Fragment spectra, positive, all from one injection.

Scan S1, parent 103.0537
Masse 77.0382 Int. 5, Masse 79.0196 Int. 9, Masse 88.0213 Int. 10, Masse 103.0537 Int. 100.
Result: Tentative composition C8H7+. A better scan would help confirm this. RT = 0.7 min

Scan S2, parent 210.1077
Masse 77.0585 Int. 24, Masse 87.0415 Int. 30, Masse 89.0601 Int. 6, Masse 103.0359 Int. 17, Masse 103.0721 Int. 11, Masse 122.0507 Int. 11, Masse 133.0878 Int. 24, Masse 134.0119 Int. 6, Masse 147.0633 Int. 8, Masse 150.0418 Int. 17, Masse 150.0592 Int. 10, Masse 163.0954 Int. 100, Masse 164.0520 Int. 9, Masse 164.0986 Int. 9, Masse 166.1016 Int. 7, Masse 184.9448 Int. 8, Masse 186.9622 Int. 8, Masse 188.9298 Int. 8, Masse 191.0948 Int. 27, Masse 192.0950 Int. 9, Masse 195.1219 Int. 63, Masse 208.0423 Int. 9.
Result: By mass alone: 77.0585 C3H9O2+. No formula scored well. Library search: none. RT = 0.9 min

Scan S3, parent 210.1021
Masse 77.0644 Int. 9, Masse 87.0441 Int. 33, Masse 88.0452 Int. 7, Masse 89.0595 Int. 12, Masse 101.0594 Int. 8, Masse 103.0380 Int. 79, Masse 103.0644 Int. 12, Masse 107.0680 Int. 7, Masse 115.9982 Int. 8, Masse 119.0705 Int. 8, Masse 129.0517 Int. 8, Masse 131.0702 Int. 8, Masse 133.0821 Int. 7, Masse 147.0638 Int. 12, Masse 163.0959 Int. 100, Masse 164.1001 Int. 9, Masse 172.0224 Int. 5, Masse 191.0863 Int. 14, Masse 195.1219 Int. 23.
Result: By mass alone: 89.0595 C4H9O2+, 87.0441 C4H7O2+. No formula scored well. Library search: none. RT = 0.9 min

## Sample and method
Source: Homo sapiens
Mass spectrometer: maXis
Study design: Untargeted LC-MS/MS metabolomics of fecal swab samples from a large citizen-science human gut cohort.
Material: feces
Clinical group: unhealthy (not otherwise specified)
Extract: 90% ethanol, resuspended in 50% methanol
Data set: AmericanGut3K dataset
Tags: Fecal
